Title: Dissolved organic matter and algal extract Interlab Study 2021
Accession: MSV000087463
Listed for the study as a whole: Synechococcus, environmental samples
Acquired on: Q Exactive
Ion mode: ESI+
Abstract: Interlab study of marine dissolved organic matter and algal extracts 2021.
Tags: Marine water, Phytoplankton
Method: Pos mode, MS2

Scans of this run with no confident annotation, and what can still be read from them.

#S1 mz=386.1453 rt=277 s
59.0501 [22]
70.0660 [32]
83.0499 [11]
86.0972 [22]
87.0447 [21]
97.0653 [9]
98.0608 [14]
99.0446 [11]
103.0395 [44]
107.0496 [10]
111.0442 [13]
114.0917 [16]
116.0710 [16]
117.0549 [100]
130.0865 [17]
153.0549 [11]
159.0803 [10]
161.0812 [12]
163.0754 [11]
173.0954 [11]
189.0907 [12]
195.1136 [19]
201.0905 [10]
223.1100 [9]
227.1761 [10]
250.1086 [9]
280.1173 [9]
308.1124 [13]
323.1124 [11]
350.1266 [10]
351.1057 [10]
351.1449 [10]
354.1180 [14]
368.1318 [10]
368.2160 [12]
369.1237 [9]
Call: Best ion formula, uncertain: C17H24NO9+. Estimated probability 0.72.
Fragment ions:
- 59.0501: C3H7O+
- 70.0660: C4H8N+
- 83.0499: C5H7O+
- 86.0972: C5H12N+
- 87.0447: C4H7O2+
- 97.0653: C6H9O+
- 98.0608: C5H8NO+
- 99.0446: C5H7O2+
- 103.0395: C4H7O3+
- 107.0496: C7H7O+
- 111.0442: C6H7O2+
- 114.0917: C6H12NO+
- 116.0710: C5H10NO2+
- 117.0549: C5H9O3+
- 130.0865: C6H12NO2+
- 153.0549: C8H9O3+
- 159.0803: C11H11O+
- 161.0812: C7H13O4+
- 163.0754: C10H11O2+
- 189.0907: C12H13O2+
- 250.1086: C13H16NO4+
- 323.1124: C16H19O7+ loss of CH5NO2
- 354.1180: C16H20NO8+ loss of CH4O

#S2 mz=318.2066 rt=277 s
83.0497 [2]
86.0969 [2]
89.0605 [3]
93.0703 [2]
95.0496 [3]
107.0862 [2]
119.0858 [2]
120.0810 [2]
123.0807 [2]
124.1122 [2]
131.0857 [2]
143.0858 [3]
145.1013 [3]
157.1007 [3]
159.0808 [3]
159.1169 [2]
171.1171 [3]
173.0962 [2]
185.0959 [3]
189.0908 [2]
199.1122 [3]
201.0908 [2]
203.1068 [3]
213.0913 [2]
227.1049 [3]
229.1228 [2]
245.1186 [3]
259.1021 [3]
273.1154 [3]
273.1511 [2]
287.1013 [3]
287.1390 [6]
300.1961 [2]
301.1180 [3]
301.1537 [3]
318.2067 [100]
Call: Best ion formula, uncertain: C19H28NO3+. Estimated probability 0.82.
Fragment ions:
- 83.0497: C5H7O+
- 86.0969: C5H12N+
- 93.0703: C7H9+
- 95.0496: C6H7O+
- 107.0862: C8H11+
- 119.0858: C9H11+
- 120.0810: C8H10N+
- 124.1122: C8H14N+
- 131.0857: C10H11+
- 143.0858: C11H11+
- 145.1013: C11H13+
- 157.1007: C12H13+
- 159.0808: C11H11O+
- 159.1169: C12H15+
- 171.1171: C13H15+
- 173.0962: C12H13O+
- 185.0959: C13H13O+
- 189.0908: C12H13O2+
- 199.1122: C14H15O+
- 201.0908: C13H13O2+
- 203.1068: C13H15O2+
- 229.1228: C15H17O2+ loss of C4H11NO
- 245.1186: C15H17O3+ loss of C4H11N
- 300.1961: C19H26NO2+ loss of H2O
- 318.2067: C19H28NO3+ (precursor)

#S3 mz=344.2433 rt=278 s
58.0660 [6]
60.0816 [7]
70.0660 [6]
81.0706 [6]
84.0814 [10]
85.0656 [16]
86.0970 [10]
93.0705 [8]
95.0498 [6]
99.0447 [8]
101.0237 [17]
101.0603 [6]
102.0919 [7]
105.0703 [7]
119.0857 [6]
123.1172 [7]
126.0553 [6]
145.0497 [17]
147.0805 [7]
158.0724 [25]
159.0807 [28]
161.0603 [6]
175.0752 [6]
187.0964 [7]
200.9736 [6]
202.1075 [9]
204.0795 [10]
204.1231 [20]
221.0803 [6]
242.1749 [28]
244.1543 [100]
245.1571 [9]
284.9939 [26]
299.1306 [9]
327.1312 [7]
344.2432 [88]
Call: Best ion formula, uncertain: C18H34NO5+. Estimated probability 0.75.
Fragment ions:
- 58.0660: C3H8N+
- 60.0816: C3H10N+
- 70.0660: C4H8N+
- 81.0706: C6H9+
- 84.0814: C5H10N+
- 85.0656: C5H9O+
- 86.0970: C5H12N+
- 93.0705: C7H9+
- 95.0498: C6H7O+
- 99.0447: C5H7O2+
- 101.0237: C4H5O3+
- 101.0603: C5H9O2+
- 102.0919: C5H12NO+
- 105.0703: C8H9+
- 119.0857: C9H11+
- 123.1172: C9H15+
- 126.0553: C6H8NO2+
- 145.0497: C6H9O4+
- 147.0805: C10H11O+
- 158.0724: C11H10O+•
- 159.0807: C11H11O+
- 161.0603: C10H9O2+
- 175.0752: C11H11O2+
- 187.0964: C9H15O4+
- 202.1075: C9H16NO4+
- 204.1231: C9H18NO4+
- 242.1749: C13H24NO3+
- 244.1543: C12H22NO4+
- 344.2432: C18H34NO5+ (precursor)

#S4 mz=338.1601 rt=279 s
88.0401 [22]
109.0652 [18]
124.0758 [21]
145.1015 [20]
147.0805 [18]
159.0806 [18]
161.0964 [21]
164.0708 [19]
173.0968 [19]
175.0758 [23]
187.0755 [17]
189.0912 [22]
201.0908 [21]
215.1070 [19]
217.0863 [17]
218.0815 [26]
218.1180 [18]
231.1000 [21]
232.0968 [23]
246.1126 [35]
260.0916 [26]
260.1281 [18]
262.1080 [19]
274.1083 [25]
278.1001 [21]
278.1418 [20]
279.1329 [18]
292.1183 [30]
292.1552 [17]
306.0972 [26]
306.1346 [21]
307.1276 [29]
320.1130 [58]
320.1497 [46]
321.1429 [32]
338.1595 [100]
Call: Ion formula C17H24NO6+; adduct and structure open. Estimated probability 0.97.
Fragment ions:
- 88.0401: C3H6NO2+
- 109.0652: C7H9O+
- 124.0758: C7H10NO+
- 145.1015: C11H13+
- 147.0805: C10H11O+
- 159.0806: C11H11O+
- 161.0964: C11H13O+
- 164.0708: C9H10NO2+
- 173.0968: C12H13O+
- 175.0758: C11H11O2+
- 187.0755: C12H11O2+
- 189.0912: C12H13O2+
- 201.0908: C13H13O2+
- 215.1070: C14H15O2+
- 217.0863: C13H13O3+
- 218.0815: C12H12NO3+
- 218.1180: C13H16NO2+
- 232.0968: C13H14NO3+
- 246.1126: C14H16NO3+ loss of C3H8O3
- 260.0916: C14H14NO4+ loss of C3H10O2
- 260.1281: C15H18NO3+ loss of C2H6O3
- 262.1080: C14H16NO4+ loss of C3H8O2
- 274.1083: C15H16NO4+ loss of C2H8O2
- 292.1183: C15H18NO5+ loss of C2H6O
- 292.1552: C16H22NO4+ loss of CH2O2
- 306.1346: C16H20NO5+ loss of CH4O
- 320.1497: C17H22NO5+ loss of H2O
- 338.1595: C17H24NO6+ (precursor)

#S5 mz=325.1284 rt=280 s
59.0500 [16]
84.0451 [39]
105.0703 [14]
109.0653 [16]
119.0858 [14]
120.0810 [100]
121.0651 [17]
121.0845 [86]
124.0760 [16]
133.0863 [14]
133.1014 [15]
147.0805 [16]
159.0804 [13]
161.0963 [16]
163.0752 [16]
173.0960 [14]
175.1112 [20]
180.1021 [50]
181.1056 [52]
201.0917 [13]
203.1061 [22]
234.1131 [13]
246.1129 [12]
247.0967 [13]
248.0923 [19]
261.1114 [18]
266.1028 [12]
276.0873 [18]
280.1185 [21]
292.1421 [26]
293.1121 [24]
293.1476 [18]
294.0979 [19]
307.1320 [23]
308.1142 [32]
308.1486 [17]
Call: Neutral losses: C6H10O5 to 163.0752. Small ions: 124.0760 C7H10NO+, 121.0651 C8H9O+, 120.0810 C8H10N+, 119.0858 C9H11+, 109.0653 C7H9O+, 105.0703 C8H9+, 84.0451 C4H6NO+. Possible markers: 120.0810 (phenylalanine immonium), 84.0451 (glutamate or glutamine fragment).

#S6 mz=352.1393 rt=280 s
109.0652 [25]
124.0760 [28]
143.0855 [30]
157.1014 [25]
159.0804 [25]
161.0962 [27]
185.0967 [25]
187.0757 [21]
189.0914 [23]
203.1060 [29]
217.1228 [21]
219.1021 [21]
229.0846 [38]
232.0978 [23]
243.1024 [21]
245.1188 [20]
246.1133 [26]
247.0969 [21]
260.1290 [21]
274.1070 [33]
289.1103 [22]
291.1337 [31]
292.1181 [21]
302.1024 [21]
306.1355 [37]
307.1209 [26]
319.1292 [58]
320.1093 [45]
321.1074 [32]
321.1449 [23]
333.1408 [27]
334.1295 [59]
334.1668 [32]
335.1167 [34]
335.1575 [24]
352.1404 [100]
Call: Best ion formula, uncertain: C17H22NO7+. Estimated probability 0.72.
Fragment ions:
- 109.0652: C7H9O+
- 124.0760: C7H10NO+
- 143.0855: C11H11+
- 157.1014: C12H13+
- 159.0804: C11H11O+
- 161.0962: C11H13O+
- 185.0967: C13H13O+
- 187.0757: C12H11O2+
- 189.0914: C12H13O2+
- 217.1228: C14H17O2+
- 219.1021: C13H15O3+
- 232.0978: C13H14NO3+
- 243.1024: C15H15O3+
- 245.1188: C15H17O3+
- 246.1133: C14H16NO3+
- 247.0969: C14H15O4+
- 260.1290: C15H18NO3+ loss of C2H4O4
- 292.1181: C15H18NO5+ loss of C2H4O2
- 302.1024: C16H16NO5+ loss of CH6O2
- 306.1355: C16H20NO5+ loss of CH2O2
- 334.1295: C17H20NO6+ loss of H2O
- 352.1404: C17H22NO7+ (precursor)

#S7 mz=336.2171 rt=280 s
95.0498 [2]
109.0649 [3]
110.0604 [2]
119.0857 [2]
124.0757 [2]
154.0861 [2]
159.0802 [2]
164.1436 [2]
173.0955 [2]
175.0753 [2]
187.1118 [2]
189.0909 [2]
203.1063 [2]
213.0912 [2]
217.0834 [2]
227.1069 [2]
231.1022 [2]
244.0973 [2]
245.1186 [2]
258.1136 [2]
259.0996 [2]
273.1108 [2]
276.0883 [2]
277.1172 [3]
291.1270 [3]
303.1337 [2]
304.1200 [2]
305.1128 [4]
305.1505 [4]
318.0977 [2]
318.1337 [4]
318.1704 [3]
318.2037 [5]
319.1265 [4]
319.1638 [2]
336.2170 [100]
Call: Ion formula C19H30NO4+; adduct and structure open.

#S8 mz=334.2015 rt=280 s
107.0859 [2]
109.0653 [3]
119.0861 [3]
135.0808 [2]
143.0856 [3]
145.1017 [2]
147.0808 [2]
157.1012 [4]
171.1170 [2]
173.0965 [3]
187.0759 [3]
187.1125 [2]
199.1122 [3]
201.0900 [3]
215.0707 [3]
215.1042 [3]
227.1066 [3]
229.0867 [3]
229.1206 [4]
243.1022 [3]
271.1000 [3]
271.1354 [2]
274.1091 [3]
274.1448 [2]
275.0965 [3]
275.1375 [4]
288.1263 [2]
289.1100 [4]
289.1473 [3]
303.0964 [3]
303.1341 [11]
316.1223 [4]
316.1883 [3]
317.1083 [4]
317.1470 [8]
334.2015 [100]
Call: Best ion formula, uncertain: C19H28NO4+.

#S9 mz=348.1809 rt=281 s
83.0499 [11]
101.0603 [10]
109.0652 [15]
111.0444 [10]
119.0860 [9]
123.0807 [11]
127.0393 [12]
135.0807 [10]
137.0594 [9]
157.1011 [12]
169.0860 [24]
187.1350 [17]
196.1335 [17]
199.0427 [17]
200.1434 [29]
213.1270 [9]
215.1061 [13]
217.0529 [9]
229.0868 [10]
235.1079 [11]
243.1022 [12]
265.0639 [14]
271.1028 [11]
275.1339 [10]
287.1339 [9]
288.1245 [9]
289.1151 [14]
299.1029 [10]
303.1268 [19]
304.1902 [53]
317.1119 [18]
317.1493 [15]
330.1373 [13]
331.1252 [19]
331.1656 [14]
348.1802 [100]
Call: Best ion formula, uncertain: C19H26NO5+.

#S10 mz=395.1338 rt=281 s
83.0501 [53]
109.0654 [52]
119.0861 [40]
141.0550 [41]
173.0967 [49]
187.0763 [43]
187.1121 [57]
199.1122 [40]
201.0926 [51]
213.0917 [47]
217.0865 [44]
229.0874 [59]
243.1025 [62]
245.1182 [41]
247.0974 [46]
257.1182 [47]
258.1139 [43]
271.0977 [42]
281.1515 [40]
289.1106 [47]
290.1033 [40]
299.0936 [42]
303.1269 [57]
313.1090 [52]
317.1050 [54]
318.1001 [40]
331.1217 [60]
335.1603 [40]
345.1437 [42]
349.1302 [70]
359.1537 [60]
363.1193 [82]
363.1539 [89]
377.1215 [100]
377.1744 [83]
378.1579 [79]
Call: Best ion formula, uncertain: C19H23O9+. Estimated probability 0.68.
Fragment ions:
- 83.0501: C5H7O+
- 109.0654: C7H9O+
- 119.0861: C9H11+
- 141.0550: C7H9O3+
- 173.0967: C12H13O+
- 187.0763: C12H11O2+
- 187.1121: C13H15O+
- 199.1122: C14H15O+
- 201.0926: C13H13O2+
- 213.0917: C14H13O2+
- 217.0865: C13H13O3+
- 229.0874: C14H13O3+
- 243.1025: C15H15O3+
- 245.1182: C15H17O3+
- 247.0974: C14H15O4+
- 257.1182: C16H17O3+
- 271.0977: C16H15O4+
- 299.0936: C17H15O5+ loss of C2H8O4
- 313.1090: C18H17O5+ loss of CH6O4
- 349.1302: C18H21O7+ loss of CH2O2

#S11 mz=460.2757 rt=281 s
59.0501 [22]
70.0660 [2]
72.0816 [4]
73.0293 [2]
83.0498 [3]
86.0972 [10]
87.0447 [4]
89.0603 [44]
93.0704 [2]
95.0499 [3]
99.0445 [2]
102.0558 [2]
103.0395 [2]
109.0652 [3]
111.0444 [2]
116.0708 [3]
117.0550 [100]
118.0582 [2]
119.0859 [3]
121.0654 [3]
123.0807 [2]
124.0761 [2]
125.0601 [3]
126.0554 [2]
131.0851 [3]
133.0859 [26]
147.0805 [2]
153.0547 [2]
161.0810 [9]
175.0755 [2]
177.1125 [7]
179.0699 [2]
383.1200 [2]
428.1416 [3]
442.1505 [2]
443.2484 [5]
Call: [M+NH4]+ of C19H38O11, probably COC(=O)COCCOCCOCCOCCOCCOCCOCCOCCO. Likely class: Carboxylic acids and derivatives. Estimated probability 0.71.
Structure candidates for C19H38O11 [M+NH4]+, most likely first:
- COC(=O)COCCOCCOCCOCCOCCOCCOCCOCCO, p=0.71
- O=C(O)CCOCCOCCOCCOCCOCCOCCOCCOCCO, p=0.05
- none of these, p=0.24
Fragment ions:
- 59.0501: C3H7O+
- 89.0603: C4H9O2+ (*CCOCCO)
- 117.0550: C5H9O3+
- 161.0810: C7H13O4+
- 177.1125: C8H17O4+ (*CCOCCOCCOCCO)
- 443.2484: C19H39O11+ loss of NH3

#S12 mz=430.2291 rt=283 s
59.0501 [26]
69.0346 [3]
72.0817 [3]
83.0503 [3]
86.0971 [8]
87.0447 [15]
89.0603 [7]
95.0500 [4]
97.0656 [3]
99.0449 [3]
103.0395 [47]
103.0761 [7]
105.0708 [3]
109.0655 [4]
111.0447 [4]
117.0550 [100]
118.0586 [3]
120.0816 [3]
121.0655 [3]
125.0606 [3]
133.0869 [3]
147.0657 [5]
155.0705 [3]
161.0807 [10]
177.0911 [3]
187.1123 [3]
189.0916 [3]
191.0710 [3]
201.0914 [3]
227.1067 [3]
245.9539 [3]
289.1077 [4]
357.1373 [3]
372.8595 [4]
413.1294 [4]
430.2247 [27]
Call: [M+NH4]+ of C17H32O11; best candidate, uncertain: COC(=O)COCCOCCOCCOCCOCCOCCOCC(=O)O. Estimated probability 0.52.
Structure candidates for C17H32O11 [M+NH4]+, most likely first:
- COC(=O)COCCOCCOCCOCCOCCOCCOCC(=O)O, p=0.52
- none of these, p=0.48
Fragment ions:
- 59.0501: C3H7O+
- 87.0447: C4H7O2+
- 89.0603: C4H9O2+
- 95.0500: C6H7O+
- 103.0395: C4H7O3+
- 103.0761: C5H11O2+
- 109.0655: C7H9O+
- 117.0550: C5H9O3+
- 147.0657: C6H11O4+
- 161.0807: C7H13O4+
- 430.2247: C17H36NO11+ (precursor)

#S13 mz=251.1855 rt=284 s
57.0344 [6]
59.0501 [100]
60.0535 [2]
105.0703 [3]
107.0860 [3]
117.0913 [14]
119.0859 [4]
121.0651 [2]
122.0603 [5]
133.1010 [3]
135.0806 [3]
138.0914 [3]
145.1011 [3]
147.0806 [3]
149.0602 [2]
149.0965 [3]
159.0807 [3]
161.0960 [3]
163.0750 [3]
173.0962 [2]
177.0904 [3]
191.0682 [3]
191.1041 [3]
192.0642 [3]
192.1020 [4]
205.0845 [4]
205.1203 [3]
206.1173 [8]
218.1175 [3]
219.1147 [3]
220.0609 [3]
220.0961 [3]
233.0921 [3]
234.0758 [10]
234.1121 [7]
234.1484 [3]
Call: [M+H]+ of C12H26O5; best candidate, uncertain: Tetrapropylene glycol, CC(O)COC(C)COC(C)COC(C)CO. Estimated probability 0.51.
Structure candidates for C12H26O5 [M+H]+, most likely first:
- Tetrapropylene glycol, CC(O)COC(C)COC(C)COC(C)CO, p=0.51
- CC(O)COC(C)COCC(C)OCC(C)O, p=0.05
- none of these, p=0.44
Fragment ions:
- 57.0344: C3H5O+
- 59.0501: C3H7O+
- 117.0913: C6H13O2+
- 119.0859: C9H11+

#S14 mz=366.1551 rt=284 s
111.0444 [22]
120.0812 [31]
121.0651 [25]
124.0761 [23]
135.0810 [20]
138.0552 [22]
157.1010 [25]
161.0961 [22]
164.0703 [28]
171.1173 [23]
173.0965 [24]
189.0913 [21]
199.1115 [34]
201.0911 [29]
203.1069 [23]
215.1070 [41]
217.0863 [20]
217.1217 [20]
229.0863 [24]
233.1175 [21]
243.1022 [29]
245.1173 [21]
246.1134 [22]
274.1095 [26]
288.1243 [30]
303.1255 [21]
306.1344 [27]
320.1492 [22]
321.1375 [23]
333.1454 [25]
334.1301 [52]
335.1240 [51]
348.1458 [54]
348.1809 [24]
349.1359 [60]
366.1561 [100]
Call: Best ion formula, uncertain: C18H24NO7+. Estimated probability 0.84.
Fragment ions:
- 111.0444: C6H7O2+
- 120.0812: C8H10N+
- 121.0651: C8H9O+
- 124.0761: C7H10NO+
- 135.0810: C9H11O+
- 138.0552: C7H8NO2+
- 157.1010: C12H13+
- 161.0961: C11H13O+
- 164.0703: C9H10NO2+
- 171.1173: C13H15+
- 173.0965: C12H13O+
- 189.0913: C12H13O2+
- 199.1115: C14H15O+
- 201.0911: C13H13O2+
- 203.1069: C13H15O2+
- 215.1070: C14H15O2+
- 217.0863: C13H13O3+
- 229.0863: C14H13O3+
- 233.1175: C14H17O3+
- 243.1022: C15H15O3+
- 245.1173: C15H17O3+
- 246.1134: C14H16NO3+
- 288.1243: C16H18NO4+ loss of C2H6O3
- 306.1344: C16H20NO5+ loss of C2H4O2
- 320.1492: C17H22NO5+ loss of CH2O2
- 334.1301: C17H20NO6+ loss of CH4O
- 348.1458: C18H22NO6+ loss of H2O
- 366.1561: C18H24NO7+ (precursor)

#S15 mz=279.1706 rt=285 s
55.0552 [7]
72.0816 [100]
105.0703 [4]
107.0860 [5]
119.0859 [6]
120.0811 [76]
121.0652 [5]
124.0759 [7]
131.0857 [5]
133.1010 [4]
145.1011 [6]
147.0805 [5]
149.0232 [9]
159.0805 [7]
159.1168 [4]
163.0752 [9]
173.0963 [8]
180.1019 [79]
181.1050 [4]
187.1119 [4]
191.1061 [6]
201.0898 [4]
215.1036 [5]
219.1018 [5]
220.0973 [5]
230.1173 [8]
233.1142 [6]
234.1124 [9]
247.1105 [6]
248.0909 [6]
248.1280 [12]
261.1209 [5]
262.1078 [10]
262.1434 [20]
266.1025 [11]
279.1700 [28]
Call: Tentatively COC(=O)C(Cc1ccccc1)NC(=O)C(N)C(C)C or a related isomer (C15H22N2O3, [M+H]+). Estimated probability 0.53.
Structure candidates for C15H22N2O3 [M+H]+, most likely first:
- COC(=O)C(Cc1ccccc1)NC(=O)C(N)C(C)C, p=0.53
- methyl 2-(2-aminopentanoylamino)-3-phenylpropanoate, CCCC(N)C(=O)NC(Cc1ccccc1)C(=O)OC, p=0.08
- none of these, p=0.39
Fragment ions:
- 55.0552: C4H7+
- 72.0816: C4H10N+
- 105.0703: C8H9+
- 107.0860: C8H11+
- 119.0859: C9H11+
- 120.0811: C8H10N+
- 121.0652: C8H9O+
- 124.0759: C7H10NO+
- 131.0857: C10H11+
- 145.1011: C11H13+
- 147.0805: C10H11O+
- 149.0232: C8H5O3+
- 159.0805: C11H11O+
- 159.1168: C12H15+
- 163.0752: C10H11O2+
- 173.0963: C12H13O+
- 180.1019: C10H14NO2+ loss of C5H9NO
- 187.1119: C13H15O+ loss of C2H8N2O2
- 219.1018: C13H15O3+ loss of C2H8N2
- 220.0973: C12H14NO3+ loss of C3H9N
- 234.1124: C13H16NO3+ loss of C2H7N
- 248.1280: C14H18NO3+ loss of CH5N
- 279.1700: C15H23N2O3+ (precursor)

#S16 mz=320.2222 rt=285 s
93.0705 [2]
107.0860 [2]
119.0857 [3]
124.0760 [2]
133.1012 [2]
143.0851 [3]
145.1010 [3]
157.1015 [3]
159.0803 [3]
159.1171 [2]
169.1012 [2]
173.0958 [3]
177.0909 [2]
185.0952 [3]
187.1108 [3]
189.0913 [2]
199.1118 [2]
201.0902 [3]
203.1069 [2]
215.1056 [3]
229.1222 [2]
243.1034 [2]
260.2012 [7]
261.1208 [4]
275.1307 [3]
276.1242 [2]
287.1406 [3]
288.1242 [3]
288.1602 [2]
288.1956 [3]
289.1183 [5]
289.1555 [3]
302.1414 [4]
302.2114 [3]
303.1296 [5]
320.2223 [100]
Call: Best ion formula, uncertain: C19H30NO3+. Estimated probability 0.75.
Fragment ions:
- 93.0705: C7H9+
- 107.0860: C8H11+
- 119.0857: C9H11+
- 124.0760: C7H10NO+
- 143.0851: C11H11+
- 145.1010: C11H13+
- 157.1015: C12H13+
- 159.0803: C11H11O+
- 159.1171: C12H15+
- 169.1012: C13H13+
- 173.0958: C12H13O+
- 177.0909: C11H13O2+
- 189.0913: C12H13O2+
- 203.1069: C13H15O2+
- 260.2012: C17H26NO+ loss of C2H4O2
- 288.1956: C18H26NO2+ loss of CH4O
- 302.2114: C19H28NO2+ loss of H2O
- 320.2223: C19H30NO3+ (precursor)
